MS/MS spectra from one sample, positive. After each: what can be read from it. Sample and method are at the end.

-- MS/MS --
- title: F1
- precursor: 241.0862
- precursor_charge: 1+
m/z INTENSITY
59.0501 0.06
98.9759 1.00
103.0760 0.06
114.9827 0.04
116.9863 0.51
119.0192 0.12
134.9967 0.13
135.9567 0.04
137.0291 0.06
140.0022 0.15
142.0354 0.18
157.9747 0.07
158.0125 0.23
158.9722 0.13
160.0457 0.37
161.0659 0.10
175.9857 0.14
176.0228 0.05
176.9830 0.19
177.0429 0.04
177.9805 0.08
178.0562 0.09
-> Small ions: 103.0760 C5H11O2+, 59.0501 C3H7O+. No confident formula. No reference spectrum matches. The spectrum may be mixed. Eluted at 5.0 min. CE 30.

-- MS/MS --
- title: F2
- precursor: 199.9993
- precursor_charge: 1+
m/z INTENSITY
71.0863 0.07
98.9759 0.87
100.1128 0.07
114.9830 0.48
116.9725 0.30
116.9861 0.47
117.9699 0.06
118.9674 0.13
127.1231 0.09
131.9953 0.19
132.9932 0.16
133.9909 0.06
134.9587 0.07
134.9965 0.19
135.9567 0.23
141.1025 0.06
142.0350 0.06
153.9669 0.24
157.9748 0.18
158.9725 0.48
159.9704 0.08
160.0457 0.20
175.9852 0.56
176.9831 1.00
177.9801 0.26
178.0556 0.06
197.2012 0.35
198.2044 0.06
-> Likely inorganic or metal-containing ion. The spectrum may be mixed. Eluted at 5.1 min. CE 30.

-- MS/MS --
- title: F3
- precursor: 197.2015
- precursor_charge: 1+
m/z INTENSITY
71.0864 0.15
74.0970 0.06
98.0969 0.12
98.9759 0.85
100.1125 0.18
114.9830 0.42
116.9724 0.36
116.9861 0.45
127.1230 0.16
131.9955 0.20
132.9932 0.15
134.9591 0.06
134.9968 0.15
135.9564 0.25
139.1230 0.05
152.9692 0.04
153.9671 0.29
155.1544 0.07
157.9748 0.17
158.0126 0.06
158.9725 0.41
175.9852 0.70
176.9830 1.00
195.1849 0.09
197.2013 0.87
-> Tentative composition C12H25N2+. This spectrum alone may not be enough to confirm it. Much of the strong signal is not assigned to this ion. Eluted at 5.1 min. CE 30.

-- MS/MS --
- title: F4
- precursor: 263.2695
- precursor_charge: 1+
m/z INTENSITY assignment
98.9758 0.14
101.0089 0.05
119.0193 0.13
132.1384 1.00 C7H18NO+
133.1419 0.08
146.1540 0.19 C8H20NO+
160.0456 0.15
161.0657 0.13
178.0562 0.05
-> Tentative composition C14H35N2O2+. Another ion of the same compound would help confirm this. Eluted at 5.1 min. CE 30.

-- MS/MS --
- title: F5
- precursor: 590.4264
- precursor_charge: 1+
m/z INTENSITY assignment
52.9345 0.34
71.0863 0.51 C5H11+
84.0511 0.44
89.0604 1.00
133.0863 0.68
183.0302 0.53 C8H7O5+
266.3075 0.50
268.1084 0.38
430.3936 0.39
455.0286 0.51
-> [M+NH4]+ of C31H56O9; best candidate, uncertain: CCCCCCCCCc1ccc(OCCOCCOCCOCCOCCOCCOCCOCCO)cc1. Eluted at 5.1 min. CE 30.
Candidates for C31H56O9 [M+NH4]+, with the chance of each: 0.67 CCCCCCCCCc1ccc(OCCOCCOCCOCCOCCOCCOCCOCCO)cc1; 0.33 other

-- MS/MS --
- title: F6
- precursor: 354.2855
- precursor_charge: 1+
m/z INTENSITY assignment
59.0501 0.23 C3H7O+
59.0613 0.10
87.0448 0.11 C4H7O2+
88.1126 0.31
101.0969 0.05 C6H13O+
103.0759 1.00 C5H11O2+
104.0792 0.07
128.9534 0.08
297.8835 0.05
-> Composition C17H40NO6+; not identified further. Likely class: Organooxygen compounds. This scan alone may not settle the call. Eluted at 5.1 min. CE 30.

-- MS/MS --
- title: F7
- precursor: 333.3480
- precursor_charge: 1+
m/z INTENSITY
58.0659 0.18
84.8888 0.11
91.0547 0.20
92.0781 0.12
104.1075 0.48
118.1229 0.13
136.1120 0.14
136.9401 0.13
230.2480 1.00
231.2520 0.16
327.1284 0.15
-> Small ions: 118.1229 C6H16NO+, 104.1075 C5H14NO+, 91.0547 C7H7+, 58.0659 C3H8N+. Possible markers: 104.1075 (choline), 91.0547 (benzyl or tropylium). No confident formula. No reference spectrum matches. Eluted at 5.1 min. CE 30.

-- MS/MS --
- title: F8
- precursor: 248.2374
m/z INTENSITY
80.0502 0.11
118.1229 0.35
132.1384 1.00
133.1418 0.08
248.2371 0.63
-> Tentative composition C17H30N+. Much of the strong signal is not assigned to this ion. Eluted at 5.1 min. CE 30.

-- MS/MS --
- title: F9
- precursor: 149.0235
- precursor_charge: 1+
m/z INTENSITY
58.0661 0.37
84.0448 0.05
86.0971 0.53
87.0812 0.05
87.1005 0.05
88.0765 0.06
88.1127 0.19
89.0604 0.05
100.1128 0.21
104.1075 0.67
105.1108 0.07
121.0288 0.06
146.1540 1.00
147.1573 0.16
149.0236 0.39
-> Small ions: 84.0448 C4H6NO+. No confident formula. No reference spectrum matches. Eluted at 5.1 min. CE 30.

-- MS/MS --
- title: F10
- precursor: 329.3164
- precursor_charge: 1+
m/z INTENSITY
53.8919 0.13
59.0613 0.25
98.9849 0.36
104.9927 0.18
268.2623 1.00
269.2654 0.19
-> Tentative composition C19H41N2O2+. This scan alone may not settle the call. Eluted at 5.1 min. CE 30.

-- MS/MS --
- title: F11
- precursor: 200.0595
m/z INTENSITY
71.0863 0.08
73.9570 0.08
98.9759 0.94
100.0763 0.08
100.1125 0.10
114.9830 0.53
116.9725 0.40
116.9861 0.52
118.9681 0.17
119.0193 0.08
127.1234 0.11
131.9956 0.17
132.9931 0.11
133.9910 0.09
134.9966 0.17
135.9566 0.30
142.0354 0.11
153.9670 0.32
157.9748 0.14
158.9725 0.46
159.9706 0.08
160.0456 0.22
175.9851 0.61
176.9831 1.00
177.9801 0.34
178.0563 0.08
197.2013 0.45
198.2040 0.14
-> Small ions: 71.0863 C5H11+. No confident formula. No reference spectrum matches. The spectrum may be mixed. Eluted at 5.1 min. CE 30.

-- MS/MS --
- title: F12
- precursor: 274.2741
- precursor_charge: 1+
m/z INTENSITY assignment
71.0864 0.12 C5H11+
104.0714 0.10 C4H10NO2+
146.1539 0.30 C8H20NO+
151.0956 0.13
256.2619 0.15
274.2745 1.00 C16H36NO2+ precursor
-> Tentative composition C16H36NO2+. Eluted at 5.1 min. CE 30.

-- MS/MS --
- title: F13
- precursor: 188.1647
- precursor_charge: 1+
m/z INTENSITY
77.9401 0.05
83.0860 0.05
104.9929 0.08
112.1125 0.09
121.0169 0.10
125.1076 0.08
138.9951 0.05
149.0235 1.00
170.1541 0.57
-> Composition C10H22NO2+; not identified further. Much of the strong signal is not assigned to this ion. Eluted at 5.1 min. CE 30.

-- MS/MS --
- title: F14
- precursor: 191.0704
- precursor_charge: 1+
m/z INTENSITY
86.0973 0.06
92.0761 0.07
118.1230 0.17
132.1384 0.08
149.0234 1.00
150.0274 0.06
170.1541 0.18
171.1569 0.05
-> Neutral losses: C3H6 to 149.0234. Small ions: 86.0973 C5H12N+. No confident formula. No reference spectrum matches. Eluted at 5.1 min. CE 30.

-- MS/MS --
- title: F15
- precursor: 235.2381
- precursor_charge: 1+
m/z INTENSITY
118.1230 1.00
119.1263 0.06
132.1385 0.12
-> The ion at 118.1230 would be the monomer if this is a proton-bound dimer. Small ions: 132.1385 C7H18NO+, 118.1230 C6H16NO+. No confident formula. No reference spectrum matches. Eluted at 5.2 min. CE 30.

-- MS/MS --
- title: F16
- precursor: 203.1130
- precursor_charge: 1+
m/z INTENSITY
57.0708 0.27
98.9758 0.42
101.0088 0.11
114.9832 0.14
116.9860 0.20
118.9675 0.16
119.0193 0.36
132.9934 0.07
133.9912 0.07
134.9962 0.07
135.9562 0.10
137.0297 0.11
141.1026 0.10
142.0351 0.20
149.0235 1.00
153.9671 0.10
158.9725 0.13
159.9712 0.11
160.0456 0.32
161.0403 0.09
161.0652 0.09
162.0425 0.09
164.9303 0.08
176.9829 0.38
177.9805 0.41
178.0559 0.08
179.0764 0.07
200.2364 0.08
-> Small ions: 57.0708 C4H9+. No confident formula. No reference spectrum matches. Eluted at 5.2 min. CE 30.

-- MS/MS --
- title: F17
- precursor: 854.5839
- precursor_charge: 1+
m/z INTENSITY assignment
71.0864 0.28 C5H11+
78.0821 0.22
89.0605 1.00 C4H9O2+
92.0764 0.53
133.0858 0.59 C6H13O3+
157.8755 0.22
367.3781 0.27
666.8749 0.30
-> Tentative composition C43H84NO15+. Eluted at 5.2 min. CE 30.
Candidates for C43H80O15 [M+NH4]+, with the chance of each: 0.12 CCCCCCCCCc1ccc(OCCOCCOCCOCCOCCOCCOCCOCCOCCOCCOCCOCCOCCOCCO)cc1; 0.88 other

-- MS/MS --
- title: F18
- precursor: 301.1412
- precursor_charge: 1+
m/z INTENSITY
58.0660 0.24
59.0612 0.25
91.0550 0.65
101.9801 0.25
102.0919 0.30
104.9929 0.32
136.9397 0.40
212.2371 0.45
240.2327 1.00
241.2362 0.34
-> Composition C16H22NaO4+; not identified further. Another ion of the same compound would help confirm this. Much of the strong signal is not assigned to this ion. The spectrum may be mixed. Eluted at 5.2 min. CE 30.

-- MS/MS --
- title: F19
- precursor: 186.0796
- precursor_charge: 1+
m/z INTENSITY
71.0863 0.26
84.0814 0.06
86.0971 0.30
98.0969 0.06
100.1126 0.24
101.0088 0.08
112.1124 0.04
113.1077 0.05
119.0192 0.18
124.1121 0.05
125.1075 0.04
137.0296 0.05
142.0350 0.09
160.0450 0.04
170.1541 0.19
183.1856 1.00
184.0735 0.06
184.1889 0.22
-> Small ions: 98.0969 C6H12N+, 84.0814 C5H10N+, 71.0863 C5H11+. No confident formula. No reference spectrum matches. Eluted at 5.2 min. CE 30.

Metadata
Organism or sample type: Homo sapiens
MS platform: Thermo Q Exactive Orbitrap
This injection: genotype: IFITM3 overexpression; material: cultured cells; strain: THP1; group: THP1 Oe-IFITM3; chromatography: Reversed phase; ACQUITY UPLC HSS T3 (150 x 2.1mm,1.8um)
Data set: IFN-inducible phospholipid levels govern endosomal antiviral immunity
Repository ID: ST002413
